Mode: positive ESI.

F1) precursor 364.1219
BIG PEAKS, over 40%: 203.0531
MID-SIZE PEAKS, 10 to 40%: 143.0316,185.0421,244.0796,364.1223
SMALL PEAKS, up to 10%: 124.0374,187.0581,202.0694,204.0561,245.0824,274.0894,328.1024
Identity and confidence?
Tentative composition C12H23NNaO10+. Likely class: Organooxygen compounds. Eluted at 0.2 min.
Ranked candidates for C12H23NO10 [M+Na]+: 6-(alpha-glucosaminyl)-1D-myo-inositol, NC1C(OC2C(O)C(O)C(O)C(O)C2O)OC(CO)C(O)C1O 7% | Trehalosamine, NC1C(OC2OC(CO)C(O)C(O)C2O)OC(CO)C(O)C1O 5% | NC1C(OCC2OC(O)C(O)C(O)C2O)OC(CO)C(O)C1O 4% | none of these 84%
Peak formulas, by exact mass: 143.0316 = C4H8NaO4+ | 185.0421 = C6H10NaO5+ | 202.0694 = C6H13NNaO5+ | 203.0531 = C6H12NaO6+ | 364.1223 = C12H23NNaO10+ precursor

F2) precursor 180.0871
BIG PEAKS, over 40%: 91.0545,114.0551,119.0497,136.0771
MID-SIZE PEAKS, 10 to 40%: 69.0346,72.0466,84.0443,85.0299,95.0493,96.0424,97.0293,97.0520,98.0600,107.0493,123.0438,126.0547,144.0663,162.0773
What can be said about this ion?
Likely formula C6H13NO5 ([M+H]+, ion C6H14NO5+). Eluted at 0.2 min.

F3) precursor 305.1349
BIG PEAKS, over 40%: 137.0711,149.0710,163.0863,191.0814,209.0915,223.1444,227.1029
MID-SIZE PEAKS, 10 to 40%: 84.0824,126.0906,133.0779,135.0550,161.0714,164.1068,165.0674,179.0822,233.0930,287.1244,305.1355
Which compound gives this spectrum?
The ion is C12H21N2O7+. Likely class: Diazines. Eluted at 0.3 min.
Peak formulas, by exact mass: 84.0824 = C5H10N+ | 126.0906 = C7H12NO+ | 133.0779 = C8H9N2+ | 135.0550 = C7H7N2O+ | 137.0711 = C7H9N2O+ | 149.0710 = C8H9N2O+ | 161.0714 = C9H9N2O+ | 163.0863 = C9H11N2O+ | 164.1068 = C10H14NO+ | 165.0674 = C8H9N2O2+ | 179.0822 = C9H11N2O2+ | 191.0814 = C10H11N2O2+ | 209.0915 = C10H13N2O3+ (loss of C2H8O4) | 227.1029 = C10H15N2O4+ (loss of C2H6O3) | 233.0930 = C12H13N2O3+ (loss of H8O4) | 287.1244 = C12H19N2O6+ (loss of H2O) | 305.1355 = C12H21N2O7+ precursor

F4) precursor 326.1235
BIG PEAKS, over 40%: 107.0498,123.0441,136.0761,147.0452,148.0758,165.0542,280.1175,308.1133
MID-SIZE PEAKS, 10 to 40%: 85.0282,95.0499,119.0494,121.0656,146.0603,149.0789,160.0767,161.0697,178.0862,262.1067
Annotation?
Likely N-Fructosyl tyrosine, O=C(O)C(Cc1ccc(O)cc1)NCC1(O)OC(CO)C(O)C1O or a close isomer (C15H21NO8, [M+H-H2O]+). Likely class: Carboxylic acids and derivatives. Eluted at 0.3 min.
Ranked candidates for C15H21NO8 [M+H-H2O]+: N-Fructosyl tyrosine, O=C(O)C(Cc1ccc(O)cc1)NCC1(O)OC(CO)C(O)C1O 24% | N-(1-deoxy-fructopyranos-1-yl)-tyrosine betaine, O=C(O)C(Cc1ccc(O)cc1)NCC1(O)OCC(O)C(O)C1O 12% | O=C(O)C(Cc1ccc(O)cc1)NCC(=O)C(O)C(O)C(O)CO 8% | O=C(O)C(Cc1ccc(O)cc1)NC1(CO)OC(CO)C(O)C1O 7% | none of these 49%
Peak formulas, by exact mass: 85.0282 = C4H5O2+ | 95.0499 = C6H7O+ | 107.0498 = C7H7O+ | 119.0494 = C8H7O+ | 121.0656 = C8H9O+ | 123.0441 = C7H7O2+ | 136.0761 = C8H10NO+ | 146.0603 = C9H8NO+ | 147.0452 = C9H7O2+ | 148.0758 = C9H10NO+ | 160.0767 = C10H10NO+ | 165.0542 = C9H9O3+ | 178.0862 = C10H12NO2+ | 262.1067 = C14H16NO4+ (loss of CH2O2 + H2O) | 280.1175 = C14H18NO5+ (loss of CH2O2) | 308.1133 = C15H18NO6+ (loss of H2O)

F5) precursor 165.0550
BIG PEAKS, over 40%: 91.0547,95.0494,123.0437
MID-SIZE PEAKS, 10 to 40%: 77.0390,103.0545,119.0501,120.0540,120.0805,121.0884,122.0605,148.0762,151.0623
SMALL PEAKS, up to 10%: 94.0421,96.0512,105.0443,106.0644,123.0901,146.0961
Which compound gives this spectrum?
Losses from the precursor: C2H2O to 123.0437, CH2O2 to 119.0501, C2H2O3 to 91.0547. Formula candidates: C9H9O3+ (54% of fragment height). If right, neutral C9H8O3, [M+H]+. Under C9H9O3+: main product ions: 123.0437 C7H7O2+, 119.0501 C8H7O+, 103.0545 C8H7+, 95.0494 C6H7O+, 91.0547 C7H7+, 77.0390 C6H5+. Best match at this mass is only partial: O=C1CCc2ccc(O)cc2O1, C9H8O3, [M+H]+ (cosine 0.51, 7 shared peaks). Eluted at 0.4 min.

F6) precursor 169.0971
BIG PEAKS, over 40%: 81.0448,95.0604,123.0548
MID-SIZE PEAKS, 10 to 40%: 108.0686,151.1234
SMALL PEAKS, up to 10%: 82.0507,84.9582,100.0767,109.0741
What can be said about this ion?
Tentatively ethyl 3-(1H-imidazol-4-yl)propanoate, CCOC(=O)CCc1c[nH]cn1 (C8H12N2O2, [M+H]+). Eluted at 0.6 min.
Ranked candidates for C8H12N2O2 [M+H]+: ethyl 3-(1H-imidazol-4-yl)propanoate, CCOC(=O)CCc1c[nH]cn1 64% | none of these 36%
Peak formulas, by exact mass: 81.0448 = C4H5N2+ (loss of C4H8O2) | 95.0604 = C5H7N2+ (loss of C3H6O2) | 100.0767 = C5H10NO+ (loss of C3H3NO) | 123.0548 = C6H7N2O+ (loss of C2H6O)

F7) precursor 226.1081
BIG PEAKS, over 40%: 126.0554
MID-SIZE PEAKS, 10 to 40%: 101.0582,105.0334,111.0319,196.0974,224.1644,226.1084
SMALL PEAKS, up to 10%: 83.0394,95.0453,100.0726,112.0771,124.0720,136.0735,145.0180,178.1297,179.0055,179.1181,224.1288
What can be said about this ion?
Tentative composition C11H16NO4+. Eluted at 0.7 min.
Peak formulas, by exact mass: 101.0582 = C5H9O2+ | 105.0334 = C7H5O+ | 112.0771 = C6H10NO+ | 126.0554 = C6H8NO2+ | 196.0974 = C10H14NO3+ (loss of CH2O) | 226.1084 = C11H16NO4+ precursor

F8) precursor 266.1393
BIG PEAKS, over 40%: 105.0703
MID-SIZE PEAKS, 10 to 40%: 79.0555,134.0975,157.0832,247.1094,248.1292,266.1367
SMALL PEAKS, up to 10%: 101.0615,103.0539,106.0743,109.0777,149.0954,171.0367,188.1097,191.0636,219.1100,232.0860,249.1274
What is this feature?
Tentative composition C14H20NO4+. Eluted at 0.8 min.
Peak formulas, by exact mass: 79.0555 = C6H7+ | 101.0615 = C5H9O2+ | 103.0539 = C8H7+ | 105.0703 = C8H9+ | 134.0975 = C9H12N+ | 149.0954 = C10H13O+ | 188.1097 = C12H14NO+ (loss of C2H6O3) | 248.1292 = C14H18NO3+ (loss of H2O) | 266.1367 = C14H20NO4+ precursor

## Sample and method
Source: Homo sapiens
Mass spectrometer: maXis
Treatment: after probiotic supplement
Method: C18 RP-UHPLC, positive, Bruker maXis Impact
Material: rectal swab
Clinical group: pregnant
Dataset: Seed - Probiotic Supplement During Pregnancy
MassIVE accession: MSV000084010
